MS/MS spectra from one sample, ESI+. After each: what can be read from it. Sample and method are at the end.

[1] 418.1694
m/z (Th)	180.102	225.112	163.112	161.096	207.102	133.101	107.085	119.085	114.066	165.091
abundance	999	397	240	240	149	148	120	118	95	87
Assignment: Ion formula probably C18H28NO10+. A better scan would help confirm this. (p = 0.81). Retention 3.4 min.
Fragment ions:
- m/z 225.112 C12H17O4+
- m/z 207.102 C12H15O3+
- m/z 180.102 C10H14NO2+
- m/z 165.091 C10H13O2+
- m/z 163.112 C11H15O+
- m/z 161.096 C11H13O+
- m/z 133.101 C10H13+
- m/z 119.085 C9H11+
- m/z 107.085 C8H11+

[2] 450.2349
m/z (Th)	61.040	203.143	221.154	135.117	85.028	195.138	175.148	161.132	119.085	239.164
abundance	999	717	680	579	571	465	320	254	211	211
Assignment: Ion formula probably C20H36NO10+. (p = 0.51). Retention 3.4 min.
Fragment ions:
- m/z 239.164 C14H23O3+
- m/z 221.154 C14H21O2+
- m/z 203.143 C14H19O+
- m/z 195.138 C12H19O2+
- m/z 175.148 C13H19+
- m/z 161.132 C12H17+
- m/z 135.117 C10H15+
- m/z 119.085 C9H11+
- m/z 85.028 C4H5O2+

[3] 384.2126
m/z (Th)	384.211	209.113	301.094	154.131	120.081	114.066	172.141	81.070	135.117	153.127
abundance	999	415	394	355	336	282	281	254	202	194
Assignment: Low-mass fragments fit 153.127 C10H17O+, 135.117 C10H15+, 120.081 C8H10N+, 114.066 C4H8N3O+, 81.070 C6H9+. Retention 3.5 min.

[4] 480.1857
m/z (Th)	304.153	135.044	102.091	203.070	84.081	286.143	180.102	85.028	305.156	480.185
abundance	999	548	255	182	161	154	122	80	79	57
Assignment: C23H30NO10+; most likely C23H29NO10 as [M+H]+. No structure assigned. (p = 0.86). Retention 3.6 min.
Fragment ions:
- m/z 480.185 C23H30NO10+ (precursor)
- m/z 304.153 C17H22NO4+
- m/z 286.143 C17H20NO3+
- m/z 203.070 C12H11O3+
- m/z 180.102 C10H14NO2+
- m/z 135.044 C8H7O2+
- m/z 102.091 C5H12NO+
- m/z 85.028 C4H5O2+
- m/z 84.081 C5H10N+

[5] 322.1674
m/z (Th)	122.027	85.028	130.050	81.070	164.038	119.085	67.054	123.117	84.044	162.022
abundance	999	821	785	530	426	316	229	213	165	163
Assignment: Tentatively CCCCCC(O)C(CCO)SCC(NC(C)=O)C(=O)O or a related isomer (C14H27NO5S, [M+H]+). Likely class: Carboxylic acids and derivatives. (p = 0.50). Retention 3.6 min.
Fragment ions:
- m/z 164.038 C5H10NO3S+
- m/z 162.022 C5H8NO3S+
- m/z 130.050 C5H8NO3+
- m/z 123.117 C9H15+
- m/z 122.027 C3H8NO2S+
- m/z 119.085 C9H11+
- m/z 85.028 C4H5O2+
- m/z 84.044 C4H6NO+
- m/z 81.070 C6H9+
- m/z 67.054 C5H7+
Possible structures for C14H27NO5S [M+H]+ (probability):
- CCCCCC(O)C(CCO)SCC(NC(C)=O)C(=O)O (0.22)
- other (0.78)

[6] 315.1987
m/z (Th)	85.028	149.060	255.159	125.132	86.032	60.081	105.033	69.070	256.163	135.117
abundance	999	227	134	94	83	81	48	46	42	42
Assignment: Formula candidates: C17H31O3S+ (score 0.12, explains 69%). Low-mass fragments fit 125.132 C9H17+, 85.028 C4H5O2+, 60.081 C3H10N+. Retention 4.0 min.

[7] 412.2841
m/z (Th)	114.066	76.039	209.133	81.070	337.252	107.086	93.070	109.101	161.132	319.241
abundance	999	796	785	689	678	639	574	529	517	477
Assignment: C26H38NO3+; most likely C26H41NO5 as [M+H-2H2O]+. No structure assigned. (p = 0.79). Retention 4.1 min.
Fragment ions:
- m/z 337.252 C24H33O+ (C2H5NO2 lost)
- m/z 319.241 C24H31+ (C2H7NO3 lost)
- m/z 209.133 C16H17+
- m/z 161.132 C12H17+
- m/z 109.101 C8H13+
- m/z 107.086 C8H11+
- m/z 93.070 C7H9+
- m/z 81.070 C6H9+
- m/z 76.039 C2H6NO2+

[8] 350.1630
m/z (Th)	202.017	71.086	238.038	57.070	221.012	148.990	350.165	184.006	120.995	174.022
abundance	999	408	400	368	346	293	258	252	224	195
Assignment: C15H28NO6S+; most likely C15H27NO6S as [M+H]+. No structure assigned. (p = 0.97). Retention 4.2 min.
Fragment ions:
- m/z 350.165 C15H28NO6S+ (precursor)
- m/z 238.038 C7H12NO6S+
- m/z 221.012 C7H9O6S+
- m/z 184.006 C7H6NO3S+
- m/z 174.022 C6H8NO3S+
- m/z 148.990 C4H5O4S+
- m/z 120.995 C3H5O3S+
- m/z 71.086 C5H11+
- m/z 57.070 C4H9+

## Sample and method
Organism: Homo sapiens
MS platform: Q Exactive
Method: C18 RP-UHPLC, positive mode, Q Exactive
Material: urine
Title: IIN - Seed Urine Data
